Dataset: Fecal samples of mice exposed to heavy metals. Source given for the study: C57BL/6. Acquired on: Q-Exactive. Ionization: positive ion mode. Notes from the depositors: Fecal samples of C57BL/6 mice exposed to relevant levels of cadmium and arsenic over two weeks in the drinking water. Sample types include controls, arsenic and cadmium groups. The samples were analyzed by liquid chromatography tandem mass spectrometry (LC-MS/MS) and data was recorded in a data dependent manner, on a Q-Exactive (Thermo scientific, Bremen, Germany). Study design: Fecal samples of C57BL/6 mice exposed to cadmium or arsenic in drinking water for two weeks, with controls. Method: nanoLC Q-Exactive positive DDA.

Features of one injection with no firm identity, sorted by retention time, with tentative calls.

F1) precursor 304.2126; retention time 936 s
[69.0708 100 = C5H9+, 81.0707 86 = C6H9+, 97.0654 83 = C6H9O+, 95.0863 80 = C7H11+, 111.1175 74 = C8H15+ loss of C7H15NO5, 101.0604 72 = C5H9O2+, 73.0657 67 = C4H9O+, 59.0501 66 = C3H7O+, 67.0551 43 = C5H7+, 109.1019 42 = C8H13+ loss of C7H17NO5, 121.1019 42 = C9H13+ loss of C6H17NO5, 123.0809 38, 79.0550 36 = C6H7+, 83.0864 36 = C6H11+]
Assignment: C15H30NO5+; most likely C15H26O5 as [M+NH4]+. No structure assigned. Confidence 0.81.

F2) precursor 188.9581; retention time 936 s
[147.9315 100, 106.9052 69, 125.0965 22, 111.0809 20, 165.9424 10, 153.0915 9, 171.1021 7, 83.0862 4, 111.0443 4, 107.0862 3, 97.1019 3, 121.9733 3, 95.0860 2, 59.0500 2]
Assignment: Reads as inorganic or metal-containing ion. Confidence 0.80.

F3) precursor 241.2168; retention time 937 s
[181.1227 100, 87.0811 50 = C5H11O+ loss of C10H18O, 57.0709 41 = C4H9+ loss of C11H20O2, 69.0708 39 = C5H9+ loss of C10H20O2, 109.1017 35 = C8H13+ loss of C7H16O2, 185.0815 31, 95.0862 27 = C7H11+ loss of C8H18O2, 121.1017 27 = C9H13+ loss of C6H16O2, 81.0707 26 = C6H9+ loss of C9H20O2, 135.1173 25, 83.0864 21 = C6H11+ loss of C9H18O2, 113.0604 20 = C6H9O2+ loss of C9H20, 223.1695 20, 149.1330 20]
Assignment: C15H29O2+; most likely C15H28O2 as [M+H]+. No structure assigned. Confidence 0.94.

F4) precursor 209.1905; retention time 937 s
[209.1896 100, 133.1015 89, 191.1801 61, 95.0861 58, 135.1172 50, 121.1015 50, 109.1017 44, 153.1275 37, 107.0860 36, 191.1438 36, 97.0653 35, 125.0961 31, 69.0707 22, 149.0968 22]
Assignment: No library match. Tentative formulas, best first: C14H25O+ (66% of fragment height). Under C14H25O+: assigned ions: 191.1801 C14H23+, 153.1275 C10H17O+, 135.1172 C10H15+, 125.0961 C8H13O+, 121.1015 C9H13+, 109.1017 C8H13+, 107.0860 C8H11+, 97.0653 C6H9O+, 95.0861 C7H11+, 69.0707 C5H9+. Neutral losses: H2O to 191.1801, C4H8 to 153.1275.

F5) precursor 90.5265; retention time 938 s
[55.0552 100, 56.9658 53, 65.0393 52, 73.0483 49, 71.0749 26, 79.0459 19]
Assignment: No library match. Formula: undetermined.

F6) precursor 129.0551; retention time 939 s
[83.0863 100, 69.0708 84, 55.0553 60 = C4H7+ loss of C2H2O3, 111.0810 36, 111.0446 31 = C6H7O2+ loss of H2O, 71.0500 30 = C4H7O+ loss of C2H2O2, 83.0499 18 = C5H7O+ loss of CH2O2, 59.0501 9 = C3H7O+ loss of C3H2O2, 55.0188 8 = C3H3O+ loss of C3H6O2, 73.0656 8 = C4H9O+ loss of C2O2, 101.0603 7 = C5H9O2+ loss of CO, 87.0446 6 = C4H7O2+ loss of C2H2O, 57.0709 6 = C4H9+ loss of C2O3, 93.0706 5]
Assignment: Composition C6H9O3+; not identified further. Confidence 0.99.

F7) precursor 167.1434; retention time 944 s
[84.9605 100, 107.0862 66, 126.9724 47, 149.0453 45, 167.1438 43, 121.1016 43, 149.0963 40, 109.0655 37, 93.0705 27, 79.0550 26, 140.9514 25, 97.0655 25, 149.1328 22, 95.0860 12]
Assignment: Composition C11H19O+; not identified further.

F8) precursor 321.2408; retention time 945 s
[321.2412 100 = C18H34NaO3+ precursor, 123.0810 10, 69.0710 6 = C5H9+, 109.1015 6 = C8H13+, 107.0865 6 = C8H11+, 97.0660 6 = C6H9O+, 125.0605 5 = C7H9O2+ loss of C11H25NaO, 113.9997 5, 66.9377 5]
Assignment: Ion formula probably C18H34NaO3+. Another ion of the same compound would help confirm this. Confidence 0.85.

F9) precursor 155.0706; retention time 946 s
[109.1017 100, 95.0862 98, 81.0707 57 = C6H9+ loss of C2H2O3, 67.0551 44 = C5H7+ loss of C3H4O3, 97.0655 37 = C6H9O+ loss of C2H2O2, 137.0964 34, 109.0653 31 = C7H9O+ loss of CH2O2, 93.0706 20 = C7H9+ loss of CH2O3, 95.0499 18 = C6H7O+ loss of C2H4O2, 71.0502 16 = C4H7O+ loss of C4H4O2, 155.0710 16 = C8H11O3+ precursor, 57.0710 11 = C4H9+ loss of C4H2O3, 69.0709 10 = C5H9+ loss of C3H2O3, 113.9646 10]
Assignment: Composition C8H11O3+; not identified further. Confidence 1.00.

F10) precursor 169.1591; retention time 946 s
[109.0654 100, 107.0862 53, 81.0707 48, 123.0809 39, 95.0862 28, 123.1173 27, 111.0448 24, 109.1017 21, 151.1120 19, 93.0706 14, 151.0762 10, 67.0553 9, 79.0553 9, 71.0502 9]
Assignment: C11H21O+; most likely C11H20O as [M+H]+. No structure assigned.

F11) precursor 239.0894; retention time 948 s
[239.0893 100 = C10H16NaO5+ precursor, 109.1020 44 = C8H13+ loss of C2H3NaO5, 195.1387 42, 95.0863 38 = C7H11+ loss of C3H5NaO5, 121.1015 33 = C9H13+ loss of CH3NaO5, 123.0810 33, 81.0707 26 = C6H9+ loss of C4H7NaO5, 73.0657 24 = C4H9O+ loss of C6H7NaO4, 69.0708 20 = C5H9+ loss of C5H7NaO5, 123.1173 19, 83.0863 18 = C6H11+ loss of C4H5NaO5, 55.0551 15 = C4H7+ loss of C6H9NaO5, 107.0861 14 = C8H11+ loss of C2H5NaO5, 119.0860 13 = C9H11+ loss of CH5NaO5]
Assignment: C10H16NaO5+; most likely C10H16O5 as [M+Na]+. No structure assigned. Confidence 0.75.

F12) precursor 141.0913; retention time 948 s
[95.0863 100 = C7H11+ loss of CH2O2, 81.0707 70 = C6H9+ loss of C2H4O2, 126.9725 47, 123.0809 39, 67.0551 38 = C5H7+ loss of C3H6O2, 141.0914 36 = C8H13O2+ precursor, 57.0709 31 = C4H9+ loss of C4H4O2, 123.1175 31, 99.0813 31 = C6H11O+ loss of C2H2O, 67.9359 28, 95.0500 22 = C6H7O+ loss of C2H6O, 83.0863 21 = C6H11+ loss of C2H2O2, 71.0501 19 = C4H7O+ loss of C4H6O, 85.0292 18 = C4H5O2+ loss of C4H8]
Assignment: C8H13O2+; most likely C8H12O2 as [M+H]+. No structure assigned. Confidence 0.80.

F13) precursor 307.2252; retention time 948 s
[249.1831 100 = C14H26NaO2+ loss of C3H6O, 307.2251 62 = C17H32NaO3+ precursor, 249.1567 3, 93.0705 3, 69.0708 2, 123.0814 2, 247.2104 2, 121.1017 2, 109.1015 2, 169.0864 2, 113.0606 2, 109.0652 2, 121.0292 2, 265.9364 2]
Assignment: C17H32NaO3+; most likely C17H32O3 as [M+Na]+. No structure assigned. Confidence 0.73.

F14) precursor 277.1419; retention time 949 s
[277.1424 100 = C14H22NaO4+ precursor, 135.1170 54 = C10H15+ loss of C4H7NaO4, 111.0445 37 = C6H7O2+ loss of C8H15NaO2, 235.1696 23, 123.0811 20, 217.1204 19 = C12H18NaO2+ loss of C2H4O2, 195.1389 9 = C12H19O2+ loss of C2H3NaO2, 107.0863 9 = C8H11+ loss of C6H11NaO4, 95.0862 9 = C7H11+ loss of C7H11NaO4, 57.0708 7 = C4H9+, 97.0653 6 = C6H9O+ loss of C8H13NaO3, 149.1325 6 = C11H17+ loss of C3H5NaO4, 109.1022 6 = C8H13+ loss of C6H9NaO4, 161.0959 5]
Assignment: C14H22NaO4+; most likely C14H22O4 as [M+Na]+. No structure assigned. Confidence 0.85.

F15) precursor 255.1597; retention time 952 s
[121.1016 100 = C9H13+ loss of C5H10O4, 123.0809 75, 99.0810 49 = C6H11O+ loss of C8H12O3, 95.0863 33 = C7H11+ loss of C7H12O4, 139.1119 33 = C9H15O+ loss of C5H8O3, 97.0657 25 = C6H9O+ loss of C8H14O3, 109.1018 24 = C8H13+ loss of C6H10O4, 137.0963 24 = C9H13O+ loss of C5H10O3, 83.0863 24 = C6H11+ loss of C8H12O4, 81.0706 22 = C6H9+ loss of C8H14O4, 97.1018 21 = C7H13+ loss of C7H10O4, 195.1388 20 = C12H19O2+ loss of C2H4O2, 135.1172 20 = C10H15+ loss of C4H8O4, 159.1171 19 = C12H15+ loss of C2H8O4]
Assignment: C14H23O4+; most likely C14H22O4 as [M+H]+. No structure assigned. Confidence 0.84.

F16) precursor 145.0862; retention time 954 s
[121.9666 100, 57.0709 63 = C4H9+ loss of C3H4O3, 81.0706 22 = C6H9+ loss of CH2O2 + H2O, 127.0760 19 = C7H11O2+ loss of H2O, 62.9300 15, 99.0810 15 = C6H11O+ loss of CH2O2, 85.0291 14 = C4H5O2+ loss of C3H8O, 109.0654 14 = C7H9O+ loss of 2 H2O, 71.0499 13 = C4H7O+ loss of C3H6O2, 127.1120 12, 103.9563 11, 85.0656 11 = C5H9O+ loss of C2H4O2, 99.0447 9 = C5H7O2+ loss of C2H6O, 126.9724 8]
Assignment: C7H13O3+; most likely C7H12O3 as [M+H]+. No structure assigned. Confidence 0.95.

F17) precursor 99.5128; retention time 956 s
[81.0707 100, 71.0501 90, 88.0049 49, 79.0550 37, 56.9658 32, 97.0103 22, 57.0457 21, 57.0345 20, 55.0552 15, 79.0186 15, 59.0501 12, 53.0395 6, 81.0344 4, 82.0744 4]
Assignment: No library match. Formula: undetermined.

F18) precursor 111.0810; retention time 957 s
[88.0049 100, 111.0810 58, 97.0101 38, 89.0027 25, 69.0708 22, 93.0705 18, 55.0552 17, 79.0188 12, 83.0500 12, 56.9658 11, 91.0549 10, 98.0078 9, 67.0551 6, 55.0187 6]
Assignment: Composition C7H11O+; not identified further. Much of the strong signal is not assigned to this ion.

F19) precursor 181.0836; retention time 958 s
[123.0810 100, 123.0422 34 = C5H8NaO2+ loss of C3H6O, 181.0842 33 = C8H14NaO3+ precursor, 121.1018 21, 163.1484 16, 140.9515 16, 96.9724 11, 107.0859 11 = C8H11+ loss of H3NaO3, 93.0704 10 = C7H9+ loss of CH5NaO3, 135.1171 10, 112.9673 10, 95.0862 10 = C7H11+ loss of CH3NaO3, 140.9618 5, 97.0654 5 = C6H9O+ loss of C2H5NaO2]
Assignment: Ion formula probably C8H14NaO3+. The call may need more than this one scan. Confidence 0.71.

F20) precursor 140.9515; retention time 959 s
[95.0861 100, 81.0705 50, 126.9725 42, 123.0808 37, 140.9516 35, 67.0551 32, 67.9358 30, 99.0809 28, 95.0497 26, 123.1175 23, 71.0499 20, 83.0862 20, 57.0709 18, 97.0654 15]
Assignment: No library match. Formula: undetermined.

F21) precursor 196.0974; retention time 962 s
[196.0974 100 = C10H14NO3+ precursor, 121.1017 41 = C9H13+ loss of CHNO3, 179.0944 28 = C10H13NO2+•, 123.0809 19, 139.1121 10, 137.0962 8 = C9H13O+ loss of CHNO2, 57.0708 8 = C4H9+ loss of C6H5NO3, 95.0861 8 = C7H11+ loss of C3H3NO3, 172.9775 7, 109.1016 6 = C8H13+ loss of C2HNO3, 83.0863 3 = C6H11+ loss of C4H3NO3, 154.9671 3, 179.1432 3, 126.9724 3]
Assignment: C10H14NO3+; most likely C10H13NO3 as [M+H]+. No structure assigned. Confidence 0.82.

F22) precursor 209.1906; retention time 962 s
[153.0914 100, 191.1800 88 = C14H23+ loss of H2O, 209.1885 79, 95.0862 76 = C7H11+ loss of C7H14O, 135.1172 66 = C10H15+ loss of C4H10O, 109.1019 65 = C8H13+ loss of C6H12O, 57.0708 59 = C4H9+ loss of C10H16O, 107.0862 49 = C8H11+ loss of C6H14O, 121.1018 28 = C9H13+ loss of C5H12O, 81.0706 26 = C6H9+ loss of C8H16O, 69.0707 25 = C5H9+ loss of C9H16O, 93.0703 23 = C7H9+ loss of C7H16O, 191.1432 22, 85.0291 20]
Assignment: Composition C14H25O+; not identified further. Confidence 1.00.

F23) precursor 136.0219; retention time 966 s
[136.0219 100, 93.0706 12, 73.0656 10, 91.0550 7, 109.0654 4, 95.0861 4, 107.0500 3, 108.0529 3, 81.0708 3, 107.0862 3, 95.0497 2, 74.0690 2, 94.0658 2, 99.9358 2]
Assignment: Ion formula probably C7H6NS+. The call may need more than this one scan.

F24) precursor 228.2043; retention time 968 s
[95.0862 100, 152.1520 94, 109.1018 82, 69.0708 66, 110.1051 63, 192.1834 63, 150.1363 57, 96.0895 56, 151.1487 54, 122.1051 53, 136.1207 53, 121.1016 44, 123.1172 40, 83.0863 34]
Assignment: C14H27O2+; most likely C14H26O2 as [M+H]+. No structure assigned. What was isolated is the M+1 isotope of that ion. Confidence 0.89.

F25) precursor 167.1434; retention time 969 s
[126.9725 100, 107.0861 85 = C8H11+ loss of C3H8O, 121.1017 73 = C9H13+ loss of C2H6O, 149.0457 65, 109.0655 61 = C7H9O+ loss of C4H10, 84.9604 61, 149.1334 56 = C11H17+ loss of H2O, 93.0704 51 = C7H9+ loss of C4H10O, 167.1442 45 = C11H19O+ precursor, 149.0970 41, 140.9524 35, 97.0659 33 = C6H9O+ loss of C5H10, 95.0865 30 = C7H11+ loss of C4H8O, 85.9466 29]
Assignment: Composition C11H19O+; not identified further. Confidence 1.00.

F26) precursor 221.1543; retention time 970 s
[124.0762 100, 193.1594 57 = C13H21O+ loss of CO, 221.1535 42 = C14H21O2+ precursor, 57.0708 36 = C4H9+ loss of C10H12O2, 165.0912 35 = C10H13O2+ loss of C4H8, 137.0962 34 = C9H13O+ loss of C5H8O, 111.0810 29 = C7H11O+ loss of C7H10O, 175.1488 28 = C13H19+ loss of CH2O2, 121.1019 27 = C9H13+ loss of C5H8O2, 153.0912 23 = C9H13O2+ loss of C5H8, 161.0961 21 = C11H13O+ loss of C3H8O, 81.0707 17 = C6H9+ loss of C8H12O2, 109.1019 16 = C8H13+ loss of C6H8O2, 107.0861 14 = C8H11+ loss of C6H10O2]
Assignment: C14H21O2+; most likely C14H20O2 as [M+H]+. No structure assigned. Confidence 0.76.
Structure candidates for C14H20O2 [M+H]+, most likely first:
- 0.28 2,6-Di-tert-butyl-1,4-benzoquinone, CC(C)(C)C1=CC(=O)C=C(C(C)(C)C)C1=O
- 0.07 3,5-Di-tert-butyl-o-benzoquinone, CC(C)(C)C1=CC(=O)C(=O)C(C(C)(C)C)=C1
- 0.05 CC(C)(C)C1=CC(=O)C(C(C)(C)C)=CC1=O
- 0.60 not listed

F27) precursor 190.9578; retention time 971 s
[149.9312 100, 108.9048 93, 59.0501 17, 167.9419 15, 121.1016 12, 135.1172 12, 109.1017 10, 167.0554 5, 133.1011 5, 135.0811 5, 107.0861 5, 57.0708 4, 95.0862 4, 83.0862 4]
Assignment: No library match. Formula: undetermined.

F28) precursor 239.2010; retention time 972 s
[95.0863 100 = C7H11+ loss of C8H16O2, 109.1017 65 = C8H13+ loss of C7H14O2, 81.0707 62 = C6H9+ loss of C9H18O2, 73.0656 61 = C4H9O+ loss of C11H18O, 123.0808 52, 123.1173 44 = C9H15+ loss of C6H12O2, 83.0863 43 = C6H11+ loss of C9H16O2, 121.1016 42 = C9H13+ loss of C6H14O2, 69.0708 41 = C5H9+ loss of C10H18O2, 221.0846 41, 57.0708 39 = C4H9+ loss of C11H18O2, 239.2020 32 = C15H27O2+ precursor, 165.0912 32, 137.0964 31 = C9H13O+ loss of C6H14O]
Assignment: C15H27O2+; most likely C15H26O2 as [M+H]+. No structure assigned. Confidence 0.77.

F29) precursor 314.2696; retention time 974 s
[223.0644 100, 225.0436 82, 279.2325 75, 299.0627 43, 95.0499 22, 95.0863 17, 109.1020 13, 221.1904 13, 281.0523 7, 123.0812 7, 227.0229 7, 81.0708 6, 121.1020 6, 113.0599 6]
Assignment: C18H36NO3+; most likely C18H32O3 as [M+NH4]+. No structure assigned. Much of the strong signal is not assigned to this ion.
